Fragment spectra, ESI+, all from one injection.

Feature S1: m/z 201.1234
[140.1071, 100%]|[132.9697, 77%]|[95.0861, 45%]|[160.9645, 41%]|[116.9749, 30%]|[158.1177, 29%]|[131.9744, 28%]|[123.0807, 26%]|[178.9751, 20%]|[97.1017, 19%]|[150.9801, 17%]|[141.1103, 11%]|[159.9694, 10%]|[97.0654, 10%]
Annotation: Best ion formula, uncertain: C9H17N2O3+. Some main peaks are unassigned, so the spectrum may be mixed. Elutes at 124 s.

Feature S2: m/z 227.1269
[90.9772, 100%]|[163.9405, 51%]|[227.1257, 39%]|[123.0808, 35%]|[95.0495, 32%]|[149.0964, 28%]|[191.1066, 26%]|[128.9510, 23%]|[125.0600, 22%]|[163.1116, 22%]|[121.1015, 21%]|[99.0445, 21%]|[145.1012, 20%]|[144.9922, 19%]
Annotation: Mass differences fit 2 H2O to 191.1066, CH2O2 + H2O to 163.1116. Fragments with one fitting formula: 149.0964 C10H13O+, 125.0600 C7H9O2+, 123.0808 C8H11O+, 121.1015 C9H13+, 99.0445 C5H7O2+, 95.0495 C6H7O+. Elutes at 128 s.

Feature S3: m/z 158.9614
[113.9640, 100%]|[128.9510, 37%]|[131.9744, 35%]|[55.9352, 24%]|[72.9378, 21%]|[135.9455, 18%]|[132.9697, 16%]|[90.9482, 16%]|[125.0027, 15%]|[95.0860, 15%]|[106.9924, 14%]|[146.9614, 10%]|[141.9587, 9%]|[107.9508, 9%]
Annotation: Reads as inorganic or metal-containing ion. Elutes at 124 s.

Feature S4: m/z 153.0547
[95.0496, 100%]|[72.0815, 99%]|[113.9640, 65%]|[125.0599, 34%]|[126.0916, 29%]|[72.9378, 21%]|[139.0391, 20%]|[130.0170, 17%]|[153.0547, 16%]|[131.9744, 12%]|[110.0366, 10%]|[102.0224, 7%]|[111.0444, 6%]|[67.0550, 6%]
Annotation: Likely formula C8H8O3 ([M+H]+, ion C8H9O3+). Some main peaks are unassigned, so the spectrum may be mixed. Elutes at 125 s.

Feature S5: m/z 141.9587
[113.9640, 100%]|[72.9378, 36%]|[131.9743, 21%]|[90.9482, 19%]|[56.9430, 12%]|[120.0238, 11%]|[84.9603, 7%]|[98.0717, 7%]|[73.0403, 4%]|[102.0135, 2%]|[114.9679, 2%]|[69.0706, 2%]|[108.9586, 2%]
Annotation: Reads as inorganic or metal-containing ion. Elutes at 123 s.

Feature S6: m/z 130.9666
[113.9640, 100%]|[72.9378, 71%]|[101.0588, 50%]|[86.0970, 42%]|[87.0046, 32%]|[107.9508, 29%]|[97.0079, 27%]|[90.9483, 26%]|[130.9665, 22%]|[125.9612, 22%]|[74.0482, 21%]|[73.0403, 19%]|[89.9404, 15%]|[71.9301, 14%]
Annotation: Probably not a sample metabolite as such: iron adduct ion, FeC2H5NO2+. Elutes at 120 s.

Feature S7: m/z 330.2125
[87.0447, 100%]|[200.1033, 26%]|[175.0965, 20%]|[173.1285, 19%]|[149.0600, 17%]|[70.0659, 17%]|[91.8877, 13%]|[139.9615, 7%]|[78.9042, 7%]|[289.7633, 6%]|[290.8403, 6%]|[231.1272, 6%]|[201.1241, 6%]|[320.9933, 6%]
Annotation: Fragments with one fitting formula: 173.1285 C8H17N2O2+, 87.0447 C4H7O2+. Elutes at 128 s.

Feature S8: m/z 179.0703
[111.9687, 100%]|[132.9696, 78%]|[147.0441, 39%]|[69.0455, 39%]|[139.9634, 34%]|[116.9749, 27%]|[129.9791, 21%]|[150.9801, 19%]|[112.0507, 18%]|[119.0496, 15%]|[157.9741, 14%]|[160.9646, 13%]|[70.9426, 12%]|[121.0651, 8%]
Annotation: Probably not a sample metabolite as such: calcium adduct ion, CaC5H14N3Na+. Elutes at 122 s.

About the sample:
Organism listed for the study: Homo sapiens
Mass spectrometer: Q Exactive
Study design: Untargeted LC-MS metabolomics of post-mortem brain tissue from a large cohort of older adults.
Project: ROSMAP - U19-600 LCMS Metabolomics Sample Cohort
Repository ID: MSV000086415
